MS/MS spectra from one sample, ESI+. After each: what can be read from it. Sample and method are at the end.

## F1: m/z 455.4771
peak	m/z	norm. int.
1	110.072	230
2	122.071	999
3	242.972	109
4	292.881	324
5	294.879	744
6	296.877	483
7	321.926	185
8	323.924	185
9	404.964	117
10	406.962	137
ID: Small ions: 122.071 C6H8N3+, 110.072 C5H8N3+. Often a marker: 110.072 (histidine immonium); isomers are possible. Eluted at 6.2 min.

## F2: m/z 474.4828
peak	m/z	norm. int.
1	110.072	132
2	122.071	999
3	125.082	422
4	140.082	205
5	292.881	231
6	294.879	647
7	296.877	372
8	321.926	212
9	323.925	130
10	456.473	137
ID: Neutral losses: H2O to 456.473. Small ions: 140.082 C6H10N3O+, 125.082 C5H9N4+, 122.071 C6H8N3+, 110.072 C5H8N3+. Eluted at 6.3 min.

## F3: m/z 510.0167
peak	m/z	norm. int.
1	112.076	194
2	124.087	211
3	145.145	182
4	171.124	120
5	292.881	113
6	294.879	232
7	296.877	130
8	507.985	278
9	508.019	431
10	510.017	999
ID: Small ions: 171.124 C7H15N4O+, 145.145 C6H17N4+, 124.087 C6H10N3+, 112.076 C6H10NO+. Eluted at 7.0 min.

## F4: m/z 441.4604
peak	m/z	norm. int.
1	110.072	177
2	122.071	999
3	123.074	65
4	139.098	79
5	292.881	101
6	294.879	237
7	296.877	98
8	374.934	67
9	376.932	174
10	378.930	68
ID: Small ions: 139.098 C6H11N4+, 122.071 C6H8N3+, 110.072 C5H8N3+. Often a marker: 110.072 (histidine immonium); isomers are possible. Eluted at 6.5 min.

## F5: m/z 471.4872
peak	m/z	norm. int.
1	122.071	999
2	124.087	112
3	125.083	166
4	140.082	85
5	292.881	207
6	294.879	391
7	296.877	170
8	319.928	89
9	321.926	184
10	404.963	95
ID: Small ions: 140.082 C6H10N3O+, 125.083 C5H9N4+, 124.087 C6H10N3+, 122.071 C6H8N3+. Eluted at 6.3 min.

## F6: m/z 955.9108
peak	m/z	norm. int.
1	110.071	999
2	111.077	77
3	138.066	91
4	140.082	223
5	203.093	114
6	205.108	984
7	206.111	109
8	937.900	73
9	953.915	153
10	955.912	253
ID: Small ions: 140.082 C6H10N3O+, 138.066 C6H8N3O+, 110.071 C5H8N3+. Often a marker: 110.071 (histidine immonium); isomers are possible. Eluted at 7.8 min.

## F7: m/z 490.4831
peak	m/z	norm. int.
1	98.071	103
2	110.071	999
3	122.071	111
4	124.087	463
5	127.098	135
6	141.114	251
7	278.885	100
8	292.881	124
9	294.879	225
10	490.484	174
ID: Small ions: 141.114 C6H13N4+, 127.098 C5H11N4+, 124.087 C6H10N3+, 122.071 C6H8N3+, 110.071 C5H8N3+, 98.071 C4H8N3+. Often a marker: 110.071 (histidine immonium); isomers are possible. Eluted at 6.5 min.

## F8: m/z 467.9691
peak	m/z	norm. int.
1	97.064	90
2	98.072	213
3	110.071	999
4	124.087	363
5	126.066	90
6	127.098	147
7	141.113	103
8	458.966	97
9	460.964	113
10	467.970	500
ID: Small ions: 141.113 C6H13N4+, 127.098 C5H11N4+, 126.066 C5H8N3O+, 124.087 C6H10N3+, 110.071 C5H8N3+, 98.072 C4H8N3+. Often a marker: 110.071 (histidine immonium); isomers are possible. Eluted at 6.8 min.

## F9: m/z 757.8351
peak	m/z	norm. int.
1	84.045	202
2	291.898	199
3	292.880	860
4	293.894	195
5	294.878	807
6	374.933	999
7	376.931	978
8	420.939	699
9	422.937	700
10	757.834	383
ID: Small ions: 84.045 C4H6NO+. Often a marker: 84.045 (glutamate or glutamine fragment); isomers are possible. Eluted at 7.7 min.

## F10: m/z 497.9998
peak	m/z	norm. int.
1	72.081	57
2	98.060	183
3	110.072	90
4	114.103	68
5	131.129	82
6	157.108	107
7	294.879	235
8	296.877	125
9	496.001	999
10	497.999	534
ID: Small ions: 157.108 C6H13N4O+, 131.129 C5H15N4+, 114.103 C5H12N3+, 110.072 C5H8N3+, 98.060 C5H8NO+, 72.081 C4H10N+. Eluted at 6.7 min.

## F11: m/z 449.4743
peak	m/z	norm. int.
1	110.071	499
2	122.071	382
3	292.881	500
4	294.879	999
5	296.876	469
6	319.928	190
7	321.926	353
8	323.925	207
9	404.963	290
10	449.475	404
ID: Small ions: 122.071 C6H8N3+, 110.071 C5H8N3+. Often a marker: 110.071 (histidine immonium); isomers are possible. Eluted at 6.8 min.

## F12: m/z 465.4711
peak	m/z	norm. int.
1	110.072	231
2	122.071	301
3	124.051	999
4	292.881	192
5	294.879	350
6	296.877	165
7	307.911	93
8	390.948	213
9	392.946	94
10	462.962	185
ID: Small ions: 124.051 C5H6N3O+, 122.071 C6H8N3+, 110.072 C5H8N3+. Often a marker: 110.072 (histidine immonium); isomers are possible. Eluted at 6.4 min.

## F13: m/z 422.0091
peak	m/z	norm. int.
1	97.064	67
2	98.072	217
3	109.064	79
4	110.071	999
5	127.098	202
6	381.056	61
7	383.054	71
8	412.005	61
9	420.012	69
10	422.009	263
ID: Ranked ion formulas (unconfirmed): C11H14N5O7P2S+ (score 0.11, explains 56%). Small ions: 127.098 C5H11N4+, 110.071 C5H8N3+, 98.072 C4H8N3+. Often a marker: 110.071 (histidine immonium); isomers are possible. Eluted at 6.4 min.

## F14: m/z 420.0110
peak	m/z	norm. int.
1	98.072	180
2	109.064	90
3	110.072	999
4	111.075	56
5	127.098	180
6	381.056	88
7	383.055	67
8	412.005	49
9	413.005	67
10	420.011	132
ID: Ranked ion formulas (unconfirmed): C11H12N5O9P2+ (score 0.13, explains 60%). Small ions: 127.098 C5H11N4+, 110.072 C5H8N3+, 98.072 C4H8N3+. Often a marker: 110.072 (histidine immonium); isomers are possible. Eluted at 6.4 min.

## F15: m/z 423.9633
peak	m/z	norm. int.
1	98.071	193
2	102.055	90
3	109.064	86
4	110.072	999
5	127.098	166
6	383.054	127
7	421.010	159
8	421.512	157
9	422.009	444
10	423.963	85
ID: Small ions: 127.098 C5H11N4+, 110.072 C5H8N3+, 102.055 C4H8NO2+, 98.071 C4H8N3+. Often a marker: 110.072 (histidine immonium); isomers are possible. Eluted at 6.3 min.

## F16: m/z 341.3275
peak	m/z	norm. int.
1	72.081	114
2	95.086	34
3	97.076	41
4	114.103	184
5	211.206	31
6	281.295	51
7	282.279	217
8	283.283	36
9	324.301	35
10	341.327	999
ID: Likely formula C19H40N4O ([M+H]+, ion C19H41N4O+). Class: Carboximidic acids and derivatives. Eluted at 8.7 min.
Assigned peaks: 341.327: precursor; 324.301: C19H38N3O+ (loss of NH3); 282.279: C18H36NO+ (loss of CH5N3); 211.206: C14H27O+; 114.103: C5H12N3+; 97.076: C5H9N2+; 95.086: C7H11+; 72.081: C4H10N+
Candidates for C19H40N4O [M+H]+, with the chance of each: N-[4-(diaminomethylideneamino)butyl]tetradecanamide, CCCCCCCCCCCCCC(=O)NCCCCN=C(N)N: 21%; not listed: 79%

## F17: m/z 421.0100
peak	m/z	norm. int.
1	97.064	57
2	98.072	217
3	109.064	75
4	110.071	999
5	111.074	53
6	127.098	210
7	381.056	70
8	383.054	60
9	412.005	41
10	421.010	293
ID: Small ions: 127.098 C5H11N4+, 110.071 C5H8N3+, 98.072 C4H8N3+. Often a marker: 110.071 (histidine immonium); isomers are possible. Eluted at 6.4 min.

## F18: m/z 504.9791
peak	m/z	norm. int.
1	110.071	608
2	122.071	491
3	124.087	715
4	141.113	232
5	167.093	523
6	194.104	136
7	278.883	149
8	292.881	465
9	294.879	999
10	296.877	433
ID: Small ions: 141.113 C6H13N4+, 124.087 C6H10N3+, 122.071 C6H8N3+, 110.071 C5H8N3+. Often a marker: 110.071 (histidine immonium); isomers are possible. Eluted at 6.6 min.

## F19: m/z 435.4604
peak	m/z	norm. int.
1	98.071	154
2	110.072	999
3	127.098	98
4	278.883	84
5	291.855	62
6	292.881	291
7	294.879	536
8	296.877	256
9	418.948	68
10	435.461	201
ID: Small ions: 127.098 C5H11N4+, 110.072 C5H8N3+, 98.071 C4H8N3+. Often a marker: 110.072 (histidine immonium); isomers are possible. Eluted at 6.8 min.

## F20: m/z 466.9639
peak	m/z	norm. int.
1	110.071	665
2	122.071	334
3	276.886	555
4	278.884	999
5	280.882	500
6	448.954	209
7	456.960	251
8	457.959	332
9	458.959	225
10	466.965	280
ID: Neutral losses: H2O to 448.954. Small ions: 122.071 C6H8N3+, 110.071 C5H8N3+. Often a marker: 110.071 (histidine immonium); isomers are possible. Eluted at 7.0 min.

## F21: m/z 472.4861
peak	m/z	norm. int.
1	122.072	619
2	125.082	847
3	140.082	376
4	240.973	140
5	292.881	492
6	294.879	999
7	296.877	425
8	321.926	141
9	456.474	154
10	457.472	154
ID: Small ions: 140.082 C6H10N3O+, 125.082 C5H9N4+, 122.072 C6H8N3+. Eluted at 6.2 min.

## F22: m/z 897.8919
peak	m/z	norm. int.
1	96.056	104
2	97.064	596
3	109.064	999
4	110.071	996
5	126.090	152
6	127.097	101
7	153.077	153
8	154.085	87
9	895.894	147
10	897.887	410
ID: Small ions: 110.071 C5H8N3+, 96.056 C4H6N3+. Often a marker: 110.071 (histidine immonium); isomers are possible. Eluted at 7.6 min.

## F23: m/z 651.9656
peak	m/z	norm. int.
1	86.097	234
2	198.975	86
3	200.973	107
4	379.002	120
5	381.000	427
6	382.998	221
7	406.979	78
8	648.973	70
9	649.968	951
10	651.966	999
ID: Tentative composition C22H29Br3N3O5+. Another ion of the same compound would help confirm this. Eluted at 7.3 min.

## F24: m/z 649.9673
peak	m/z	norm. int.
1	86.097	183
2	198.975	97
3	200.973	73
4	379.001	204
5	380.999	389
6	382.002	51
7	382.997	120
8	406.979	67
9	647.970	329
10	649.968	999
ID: Tentative composition C23H29Br3N3O4+. The selected precursor is its M+2 isotope peak. Eluted at 7.2 min.

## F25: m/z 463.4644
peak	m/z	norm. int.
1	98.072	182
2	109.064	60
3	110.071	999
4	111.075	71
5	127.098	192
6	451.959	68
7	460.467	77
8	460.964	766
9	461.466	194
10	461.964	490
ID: Small ions: 127.098 C5H11N4+, 110.071 C5H8N3+, 98.072 C4H8N3+. Often a marker: 110.071 (histidine immonium); isomers are possible. Eluted at 6.7 min.

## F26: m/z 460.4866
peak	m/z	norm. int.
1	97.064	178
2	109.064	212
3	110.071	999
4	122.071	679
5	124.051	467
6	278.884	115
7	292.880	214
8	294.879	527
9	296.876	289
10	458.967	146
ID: Small ions: 124.051 C5H6N3O+, 122.071 C6H8N3+, 110.071 C5H8N3+. Often a marker: 110.071 (histidine immonium); isomers are possible. Eluted at 6.4 min.

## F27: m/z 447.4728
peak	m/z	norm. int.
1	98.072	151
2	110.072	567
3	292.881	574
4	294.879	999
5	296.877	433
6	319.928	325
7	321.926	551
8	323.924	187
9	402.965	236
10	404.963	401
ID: Small ions: 110.072 C5H8N3+, 98.072 C4H8N3+. Often a marker: 110.072 (histidine immonium); isomers are possible. Eluted at 6.2 min.

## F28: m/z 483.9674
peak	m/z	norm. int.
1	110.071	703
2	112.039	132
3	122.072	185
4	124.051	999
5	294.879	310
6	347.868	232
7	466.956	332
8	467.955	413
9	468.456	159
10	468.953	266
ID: Small ions: 124.051 C5H6N3O+, 122.072 C6H8N3+, 112.039 C5H6NO2+, 110.071 C5H8N3+. Often a marker: 110.071 (histidine immonium); isomers are possible. Eluted at 7.1 min.

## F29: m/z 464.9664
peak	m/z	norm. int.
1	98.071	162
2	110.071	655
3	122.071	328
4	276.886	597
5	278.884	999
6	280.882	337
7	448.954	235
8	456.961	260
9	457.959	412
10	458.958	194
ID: Small ions: 122.071 C6H8N3+, 110.071 C5H8N3+, 98.071 C4H8N3+. Often a marker: 110.071 (histidine immonium); isomers are possible. Eluted at 7.0 min.

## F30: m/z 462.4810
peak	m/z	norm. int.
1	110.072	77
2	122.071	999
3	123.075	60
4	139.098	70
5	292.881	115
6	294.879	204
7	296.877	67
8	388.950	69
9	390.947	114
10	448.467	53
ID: Small ions: 139.098 C6H11N4+, 122.071 C6H8N3+, 110.072 C5H8N3+. Eluted at 6.3 min.

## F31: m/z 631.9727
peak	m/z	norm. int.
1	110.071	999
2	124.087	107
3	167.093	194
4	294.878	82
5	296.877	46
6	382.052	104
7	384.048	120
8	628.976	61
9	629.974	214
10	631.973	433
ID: Small ions: 124.087 C6H10N3+, 110.071 C5H8N3+. Often a marker: 110.071 (histidine immonium); isomers are possible. Eluted at 7.0 min.

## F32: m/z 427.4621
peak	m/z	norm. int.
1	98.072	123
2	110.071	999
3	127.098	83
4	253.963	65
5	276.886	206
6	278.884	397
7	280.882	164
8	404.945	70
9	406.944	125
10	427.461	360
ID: Small ions: 127.098 C5H11N4+, 110.071 C5H8N3+, 98.072 C4H8N3+. Often a marker: 110.071 (histidine immonium); isomers are possible. Eluted at 6.7 min.

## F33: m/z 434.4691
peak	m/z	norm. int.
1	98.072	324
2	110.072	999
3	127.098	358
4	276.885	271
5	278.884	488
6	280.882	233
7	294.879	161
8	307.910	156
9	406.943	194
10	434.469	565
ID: Small ions: 127.098 C5H11N4+, 110.072 C5H8N3+, 98.072 C4H8N3+. Often a marker: 110.072 (histidine immonium); isomers are possible. Eluted at 6.7 min.

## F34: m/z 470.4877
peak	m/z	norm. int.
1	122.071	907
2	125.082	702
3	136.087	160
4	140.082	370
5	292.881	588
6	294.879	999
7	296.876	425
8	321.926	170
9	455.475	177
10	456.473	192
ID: Small ions: 140.082 C6H10N3O+, 136.087 C7H10N3+, 125.082 C5H9N4+, 122.071 C6H8N3+. Eluted at 6.2 min.

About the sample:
Species: Suberea (sponge)
Sample: material: frozen sponge tissue; method: C18 reversed phase, positive ESI, Bruker ImpactII Qq-TOF; extract: dichloromethane-methanol (1:1); setting: Solomon Islands
Study: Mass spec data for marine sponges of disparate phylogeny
Tags: Marine sponge, Natural products
MassIVE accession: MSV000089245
